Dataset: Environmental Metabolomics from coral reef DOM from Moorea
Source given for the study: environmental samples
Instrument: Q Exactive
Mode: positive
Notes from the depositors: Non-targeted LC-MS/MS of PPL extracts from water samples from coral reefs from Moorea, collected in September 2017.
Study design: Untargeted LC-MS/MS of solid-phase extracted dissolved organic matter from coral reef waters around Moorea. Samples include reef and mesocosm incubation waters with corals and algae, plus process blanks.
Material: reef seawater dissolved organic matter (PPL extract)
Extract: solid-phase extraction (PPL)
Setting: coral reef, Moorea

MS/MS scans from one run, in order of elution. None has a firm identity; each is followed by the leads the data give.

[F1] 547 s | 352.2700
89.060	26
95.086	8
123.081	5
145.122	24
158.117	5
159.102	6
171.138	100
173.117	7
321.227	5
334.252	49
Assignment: Low-mass fragments fit 145.122 C8H17O2+, 95.086 C7H11+, 89.060 C4H9O2+. No confident formula. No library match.

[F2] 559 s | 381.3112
81.070	20	C6H9+
95.085	21	C7H11+
112.112	57	C7H14N+
113.115	24
121.101	18	C9H13+
311.237	22
328.263	28	C22H34NO+
329.247	100
346.274	46	C22H36NO2+
347.259	16
Assignment: Tentative composition C22H41N2O3+. A better scan would help confirm this. Confidence 0.76.

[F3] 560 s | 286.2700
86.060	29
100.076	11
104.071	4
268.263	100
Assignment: Low-mass fragments fit 86.060 C4H8NO+. No confident formula. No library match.

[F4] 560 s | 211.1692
81.070	49	C6H9+
83.086	35	C6H11+
93.070	20	C7H9+
95.086	100	C7H11+
97.101	25	C7H13+
109.101	58	C8H13+
119.086	30
133.101	34	C10H13+
175.148	64	C13H19+
193.159	25	C13H21O+
Assignment: Likely the lipid FA 13:1;O (C13H24O3, [M+H-H2O]+). Confidence 0.73.

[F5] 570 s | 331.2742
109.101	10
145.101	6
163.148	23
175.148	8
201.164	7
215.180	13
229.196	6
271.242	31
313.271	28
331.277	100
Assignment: Low-mass fragments fit 163.148 C12H19+, 145.101 C11H13+, 109.101 C8H13+. No confident formula. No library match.

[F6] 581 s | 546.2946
81.070	7	C6H9+
85.101	6	C6H13+
95.086	14	C7H11+
97.101	4	C7H13+
109.101	8	C8H13+
123.117	5	C9H15+
211.206	28	C14H27O+
229.217	5	C14H29O2+
285.242	100	C17H33O3+
303.253	12	C17H35O4+
Assignment: A weak lead: SQMG 14:0, C23H44O11S, [M+NH4]+. Confidence 0.67.

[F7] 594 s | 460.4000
88.076	7
95.086	14	C7H11+
109.101	11	C8H13+
159.102	6	C8H15O3+
173.117	13	C9H17O3+
256.264	100	C16H34NO+
270.279	33	C17H36NO+
274.274	13	C16H36NO2+
391.146	7
428.374	12	C25H50NO4+
Assignment: Tentative composition C26H54NO5+. Confidence 0.81.

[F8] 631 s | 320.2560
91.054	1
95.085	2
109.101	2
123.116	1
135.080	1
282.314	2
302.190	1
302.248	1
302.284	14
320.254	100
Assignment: Tentative composition C18H35NNaO2+. Another ion of the same compound would help confirm this.

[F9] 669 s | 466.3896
81.070	41	C6H9+
87.044	100	C4H7O2+
95.085	50	C7H11+
109.101	61	C8H13+
133.101	46	C10H13+
151.112	42	C10H15O+
245.226	45	C18H29+
263.237	56	C18H31O+
280.263	47	C18H34NO+
298.274	62	C18H36NO2+
Assignment: Tentative composition C28H52NO4+. Confidence 0.83.

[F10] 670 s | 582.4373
81.070	11	C6H9+
91.054	12	C7H7+
93.070	98	C7H9+
95.085	12	C7H11+
107.086	16	C8H11+
109.101	12	C8H13+
119.086	13	C9H11+
125.096	11	C8H13O+
133.101	100	C10H13+
151.112	75	C10H15O+
Assignment: Tentative composition C33H60NO7+. Confidence 0.60.

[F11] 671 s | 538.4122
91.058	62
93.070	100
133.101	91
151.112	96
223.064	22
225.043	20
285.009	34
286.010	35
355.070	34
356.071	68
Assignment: Low-mass fragments fit 151.112 C10H15O+, 133.101 C10H13+, 93.070 C7H9+. No confident formula. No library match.

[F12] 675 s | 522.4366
85.101	9	C6H13+
93.070	47	C7H9+
95.086	12	C7H11+
109.101	10	C8H13+
111.117	36	C8H15+
133.101	52	C10H13+
145.122	100	C8H17O2+
151.112	56	C10H15O+
199.170	13	C12H23O2+
447.346	19
Assignment: C28H60NO7+; most likely C28H56O7 as [M+NH4]+. No structure assigned. A better scan would help confirm this. Confidence 0.85.

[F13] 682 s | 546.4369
81.070	13	C6H9+
89.060	10
93.070	81	C7H9+
105.070	10	C8H9+
107.086	18	C8H11+
111.117	43	C8H15+
119.086	11	C9H11+
133.101	84	C10H13+
151.112	100	C10H15O+
199.169	30	C12H23O2+
Assignment: Tentative composition C30H60NO7+. Confidence 0.64.

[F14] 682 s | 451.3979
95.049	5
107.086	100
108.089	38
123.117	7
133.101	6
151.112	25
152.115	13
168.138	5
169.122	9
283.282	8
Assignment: Ion formula C28H52NO3+; adduct and structure open. The selected precursor is its M+1 isotope peak. Confidence 0.96.

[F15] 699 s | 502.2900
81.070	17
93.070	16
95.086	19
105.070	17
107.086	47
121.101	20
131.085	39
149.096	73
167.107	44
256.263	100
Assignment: Low-mass fragments fit 149.096 C10H13O+, 131.085 C10H11+, 121.101 C9H13+, 107.086 C8H11+, 105.070 C8H9+, 95.086 C7H11+, 93.070 C7H9+, 81.070 C6H9+. No confident formula. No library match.

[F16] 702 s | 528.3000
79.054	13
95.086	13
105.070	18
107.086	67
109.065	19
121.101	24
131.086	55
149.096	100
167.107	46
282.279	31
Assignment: Ranked ion formulas (unconfirmed): C27H46NO7S+ (96% of fragment height); C23H46NO12+ (100% of fragment height). Top candidate: [M+H]+ of C27H45NO7S. If C27H46NO7S+: fragments: 282.279 C18H36NO+, 167.107 C10H15O2+, 149.096 C10H13O+, 131.086 C10H11+, 121.101 C9H13+, 109.065 C7H9O+, 107.086 C8H11+, 105.070 C8H9+, 95.086 C7H11+, 79.054 C6H7+. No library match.

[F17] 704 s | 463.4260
93.070	7	C7H9+
109.101	11	C8H13+
133.101	8	C10H13+
151.112	3
154.123	100	C9H16NO+
168.138	6	C10H18NO+
171.149	71	C9H19N2O+
182.154	8	C11H20NO+
417.136	3
Assignment: C29H55N2O2+; most likely C29H54N2O2 as [M+H]+. No structure assigned. Confidence 0.71.

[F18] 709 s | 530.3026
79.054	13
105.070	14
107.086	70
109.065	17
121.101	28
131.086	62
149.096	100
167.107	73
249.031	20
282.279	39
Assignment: Low-mass fragments fit 149.096 C10H13O+, 131.086 C10H11+, 121.101 C9H13+, 109.065 C7H9O+, 107.086 C8H11+, 105.070 C8H9+, 79.054 C6H7+. Ranked ion formulas (unconfirmed): C30H45NO5P+ (100% of fragment height). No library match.

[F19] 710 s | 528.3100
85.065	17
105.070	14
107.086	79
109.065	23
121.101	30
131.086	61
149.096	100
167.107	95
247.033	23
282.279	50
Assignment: Low-mass fragments fit 149.096 C10H13O+, 131.086 C10H11+, 121.101 C9H13+, 109.065 C7H9O+, 107.086 C8H11+, 105.070 C8H9+, 85.065 C5H9O+. Ranked ion formulas (unconfirmed): C26H46N3O6S+ (97% of fragment height); C34H42NO4+ (92% of fragment height); C27H47NO7P+ (95% of fragment height). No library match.

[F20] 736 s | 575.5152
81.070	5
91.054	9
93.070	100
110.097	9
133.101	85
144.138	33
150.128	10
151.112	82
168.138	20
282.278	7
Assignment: Ranked ion formulas (unconfirmed): C36H67N2O3+ (96% of fragment height). Top candidate: [M+H]+ of C36H66N2O3. If C36H67N2O3+: fragments: 282.278 C18H36NO+, 168.138 C10H18NO+, 151.112 C10H15O+, 150.128 C10H16N+, 144.138 C8H18NO+, 133.101 C10H13+, 110.097 C7H12N+, 93.070 C7H9+, 91.054 C7H7+, 81.070 C6H9+. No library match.

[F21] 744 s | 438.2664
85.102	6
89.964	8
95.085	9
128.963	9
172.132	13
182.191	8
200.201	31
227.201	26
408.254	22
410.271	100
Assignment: Precursor loses CO to 410.271. Low-mass fragments fit 95.085 C7H11+, 85.102 C6H13+. No confident formula. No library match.

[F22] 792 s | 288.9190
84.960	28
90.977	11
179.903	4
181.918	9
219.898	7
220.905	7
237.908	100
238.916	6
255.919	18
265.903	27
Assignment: Reads as inorganic or metal-containing ion. Confidence 0.80.
